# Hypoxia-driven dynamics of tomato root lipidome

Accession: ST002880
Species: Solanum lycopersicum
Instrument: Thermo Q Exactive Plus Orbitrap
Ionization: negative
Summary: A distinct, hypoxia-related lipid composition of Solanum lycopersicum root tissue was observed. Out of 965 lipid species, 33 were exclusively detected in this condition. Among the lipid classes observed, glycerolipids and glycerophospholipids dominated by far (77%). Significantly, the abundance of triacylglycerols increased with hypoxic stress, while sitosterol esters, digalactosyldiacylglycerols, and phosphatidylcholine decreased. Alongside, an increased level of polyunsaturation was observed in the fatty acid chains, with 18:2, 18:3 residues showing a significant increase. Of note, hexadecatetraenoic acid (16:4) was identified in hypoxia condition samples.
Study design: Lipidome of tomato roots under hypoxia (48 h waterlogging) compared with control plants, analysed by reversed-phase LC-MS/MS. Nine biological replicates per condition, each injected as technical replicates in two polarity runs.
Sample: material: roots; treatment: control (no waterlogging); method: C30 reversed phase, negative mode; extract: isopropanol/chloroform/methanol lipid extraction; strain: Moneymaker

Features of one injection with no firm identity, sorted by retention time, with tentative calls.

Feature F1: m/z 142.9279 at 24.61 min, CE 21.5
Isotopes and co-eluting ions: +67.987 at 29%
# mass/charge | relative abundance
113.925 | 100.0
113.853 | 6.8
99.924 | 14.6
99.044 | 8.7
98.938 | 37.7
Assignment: Reads as inorganic or metal-containing ion.

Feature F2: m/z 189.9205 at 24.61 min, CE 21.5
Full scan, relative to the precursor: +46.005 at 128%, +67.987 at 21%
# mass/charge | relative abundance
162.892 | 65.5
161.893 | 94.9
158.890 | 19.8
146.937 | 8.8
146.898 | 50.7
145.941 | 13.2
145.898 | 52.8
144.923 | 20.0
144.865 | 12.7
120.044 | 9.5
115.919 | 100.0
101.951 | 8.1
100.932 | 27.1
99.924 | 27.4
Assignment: Reads as inorganic or metal-containing ion.

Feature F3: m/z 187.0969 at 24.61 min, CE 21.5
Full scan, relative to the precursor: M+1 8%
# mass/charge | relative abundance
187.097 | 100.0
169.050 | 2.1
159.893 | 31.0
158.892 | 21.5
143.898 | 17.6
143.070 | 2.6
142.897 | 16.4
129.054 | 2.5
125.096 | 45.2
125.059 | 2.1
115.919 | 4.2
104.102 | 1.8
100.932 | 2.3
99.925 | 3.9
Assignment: Reads as inorganic or metal-containing ion. This scan alone may not settle the call.

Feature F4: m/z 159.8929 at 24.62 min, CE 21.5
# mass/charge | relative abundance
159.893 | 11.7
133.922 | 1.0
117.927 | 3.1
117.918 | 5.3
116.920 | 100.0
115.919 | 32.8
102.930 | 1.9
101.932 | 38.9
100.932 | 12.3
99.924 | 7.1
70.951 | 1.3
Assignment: Reads as inorganic or metal-containing ion. The spectrum may be mixed.

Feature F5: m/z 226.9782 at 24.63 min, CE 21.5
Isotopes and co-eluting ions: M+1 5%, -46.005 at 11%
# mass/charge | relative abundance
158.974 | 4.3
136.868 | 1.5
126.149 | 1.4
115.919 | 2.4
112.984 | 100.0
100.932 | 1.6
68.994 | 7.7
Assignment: Reads as inorganic or metal-containing ion. This scan alone may not settle the call.

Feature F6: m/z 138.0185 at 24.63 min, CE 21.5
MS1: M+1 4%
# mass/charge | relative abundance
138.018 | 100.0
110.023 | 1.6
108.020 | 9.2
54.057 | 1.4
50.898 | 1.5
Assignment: Reads as inorganic or metal-containing ion. This scan alone may not settle the call.

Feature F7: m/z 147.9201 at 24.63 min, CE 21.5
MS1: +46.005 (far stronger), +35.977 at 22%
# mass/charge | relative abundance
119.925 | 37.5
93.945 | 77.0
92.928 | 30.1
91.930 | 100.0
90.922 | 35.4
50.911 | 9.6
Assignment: Reads as inorganic or metal-containing ion.

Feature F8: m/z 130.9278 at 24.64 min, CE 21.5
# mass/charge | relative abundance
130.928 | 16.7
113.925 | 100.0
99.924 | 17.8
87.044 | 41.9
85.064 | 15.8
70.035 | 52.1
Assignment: Reads as inorganic or metal-containing ion. The spectrum may be mixed.

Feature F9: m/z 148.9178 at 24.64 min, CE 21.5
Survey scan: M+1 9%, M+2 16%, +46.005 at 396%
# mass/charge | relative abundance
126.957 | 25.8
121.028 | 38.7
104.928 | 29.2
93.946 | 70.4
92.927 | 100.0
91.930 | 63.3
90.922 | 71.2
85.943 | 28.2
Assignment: Reads as inorganic or metal-containing ion.

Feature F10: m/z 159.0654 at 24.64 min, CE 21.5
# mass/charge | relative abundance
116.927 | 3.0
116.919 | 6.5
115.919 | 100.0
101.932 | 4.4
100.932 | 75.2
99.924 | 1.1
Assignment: Reads as inorganic or metal-containing ion. The spectrum may be mixed.

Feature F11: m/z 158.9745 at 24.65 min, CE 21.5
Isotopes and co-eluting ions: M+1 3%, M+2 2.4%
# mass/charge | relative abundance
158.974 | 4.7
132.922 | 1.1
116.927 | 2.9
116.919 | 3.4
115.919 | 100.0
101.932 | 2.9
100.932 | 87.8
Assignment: Reads as inorganic or metal-containing ion.

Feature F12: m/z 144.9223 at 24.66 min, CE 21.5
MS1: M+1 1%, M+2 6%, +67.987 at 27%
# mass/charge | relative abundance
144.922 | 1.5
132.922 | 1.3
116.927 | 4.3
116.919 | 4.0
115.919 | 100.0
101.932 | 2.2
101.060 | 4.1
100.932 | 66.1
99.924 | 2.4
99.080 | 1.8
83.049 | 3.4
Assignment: Reads as inorganic or metal-containing ion.

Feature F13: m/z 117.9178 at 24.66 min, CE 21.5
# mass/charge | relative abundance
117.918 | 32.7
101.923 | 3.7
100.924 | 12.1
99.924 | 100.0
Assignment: Reads as inorganic or metal-containing ion. This scan alone may not settle the call. The spectrum may be mixed.

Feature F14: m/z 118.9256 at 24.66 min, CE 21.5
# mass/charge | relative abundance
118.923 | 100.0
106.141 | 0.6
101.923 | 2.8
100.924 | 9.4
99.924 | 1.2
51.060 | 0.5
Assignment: Reads as inorganic or metal-containing ion.

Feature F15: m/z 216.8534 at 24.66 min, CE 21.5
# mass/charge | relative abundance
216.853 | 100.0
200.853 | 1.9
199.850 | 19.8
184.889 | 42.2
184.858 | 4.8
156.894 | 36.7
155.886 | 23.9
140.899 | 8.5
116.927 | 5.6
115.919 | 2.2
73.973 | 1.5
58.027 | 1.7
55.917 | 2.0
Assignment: Reads as inorganic or metal-containing ion. The spectrum may be mixed.

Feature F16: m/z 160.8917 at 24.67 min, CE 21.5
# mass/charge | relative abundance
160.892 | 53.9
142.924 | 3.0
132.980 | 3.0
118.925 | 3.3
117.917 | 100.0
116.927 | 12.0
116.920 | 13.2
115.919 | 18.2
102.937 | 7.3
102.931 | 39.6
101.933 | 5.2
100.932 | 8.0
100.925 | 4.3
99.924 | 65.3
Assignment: Reads as inorganic or metal-containing ion. The spectrum may be mixed.

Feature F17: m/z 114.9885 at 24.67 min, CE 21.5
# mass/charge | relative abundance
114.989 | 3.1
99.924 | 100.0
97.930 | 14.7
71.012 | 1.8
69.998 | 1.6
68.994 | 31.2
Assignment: Reads as inorganic or metal-containing ion. This scan alone may not settle the call. The spectrum may be mixed.

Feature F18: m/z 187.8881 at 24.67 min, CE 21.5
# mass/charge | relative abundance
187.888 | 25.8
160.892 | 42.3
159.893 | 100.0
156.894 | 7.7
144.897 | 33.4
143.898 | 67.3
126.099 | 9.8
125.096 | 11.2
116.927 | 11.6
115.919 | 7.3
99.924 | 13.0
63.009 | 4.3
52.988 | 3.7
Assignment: Reads as inorganic or metal-containing ion.

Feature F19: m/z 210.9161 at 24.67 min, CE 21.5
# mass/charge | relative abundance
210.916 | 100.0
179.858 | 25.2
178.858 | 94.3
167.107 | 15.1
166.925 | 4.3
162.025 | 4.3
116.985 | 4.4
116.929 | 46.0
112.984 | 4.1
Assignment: Reads as inorganic or metal-containing ion.

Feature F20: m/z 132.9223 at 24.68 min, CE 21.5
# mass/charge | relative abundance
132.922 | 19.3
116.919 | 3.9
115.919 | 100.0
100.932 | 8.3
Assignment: Reads as inorganic or metal-containing ion. This scan alone may not settle the call.

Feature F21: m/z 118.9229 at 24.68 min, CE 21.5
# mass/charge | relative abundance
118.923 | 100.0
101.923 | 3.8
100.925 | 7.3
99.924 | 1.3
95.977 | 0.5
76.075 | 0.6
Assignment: Reads as inorganic or metal-containing ion. The spectrum may be mixed.

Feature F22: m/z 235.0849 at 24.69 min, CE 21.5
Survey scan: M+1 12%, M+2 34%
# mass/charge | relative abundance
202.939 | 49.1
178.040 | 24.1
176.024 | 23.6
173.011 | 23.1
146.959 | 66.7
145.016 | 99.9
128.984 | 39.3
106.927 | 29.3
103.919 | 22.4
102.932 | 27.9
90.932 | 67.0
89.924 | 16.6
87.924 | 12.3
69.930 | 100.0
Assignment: Reads as inorganic or metal-containing ion. This scan alone may not settle the call.

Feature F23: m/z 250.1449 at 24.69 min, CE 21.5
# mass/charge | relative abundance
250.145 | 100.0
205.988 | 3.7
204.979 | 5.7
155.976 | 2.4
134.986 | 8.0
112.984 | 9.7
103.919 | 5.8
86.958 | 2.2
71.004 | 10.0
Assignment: Reads as inorganic or metal-containing ion. This scan alone may not settle the call. The spectrum may be mixed.

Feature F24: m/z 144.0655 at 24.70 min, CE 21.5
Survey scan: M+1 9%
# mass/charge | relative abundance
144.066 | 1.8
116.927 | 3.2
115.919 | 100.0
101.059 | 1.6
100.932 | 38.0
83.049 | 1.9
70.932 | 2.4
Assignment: Reads as inorganic or metal-containing ion.

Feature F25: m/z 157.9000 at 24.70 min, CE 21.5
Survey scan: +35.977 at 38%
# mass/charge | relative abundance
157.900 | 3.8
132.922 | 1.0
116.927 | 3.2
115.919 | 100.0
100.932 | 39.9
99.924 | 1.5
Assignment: Reads as inorganic or metal-containing ion.

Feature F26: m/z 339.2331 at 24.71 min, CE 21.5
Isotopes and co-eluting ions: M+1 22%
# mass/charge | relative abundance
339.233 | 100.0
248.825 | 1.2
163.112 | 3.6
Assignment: Likely 2,2`-Methylenebis(6-tert-butyl-p-cresol), Cc1cc(Cc2cc(C)cc(C(C)(C)C)c2O)c(O)c(C(C)(C)C)c1 (C23H32O2, [M-H]-).

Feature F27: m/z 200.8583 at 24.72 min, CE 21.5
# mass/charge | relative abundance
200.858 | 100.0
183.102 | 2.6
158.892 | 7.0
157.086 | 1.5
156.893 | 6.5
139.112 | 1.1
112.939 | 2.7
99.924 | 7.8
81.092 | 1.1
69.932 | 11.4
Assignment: Reads as inorganic or metal-containing ion.

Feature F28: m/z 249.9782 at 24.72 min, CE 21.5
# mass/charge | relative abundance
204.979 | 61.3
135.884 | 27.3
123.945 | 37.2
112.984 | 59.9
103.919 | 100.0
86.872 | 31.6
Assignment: Reads as inorganic or metal-containing ion.

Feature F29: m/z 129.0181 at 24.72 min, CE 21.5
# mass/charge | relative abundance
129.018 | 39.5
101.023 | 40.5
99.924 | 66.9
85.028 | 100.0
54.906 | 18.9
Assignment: Reads as inorganic or metal-containing ion. This scan alone may not settle the call. The spectrum may be mixed.
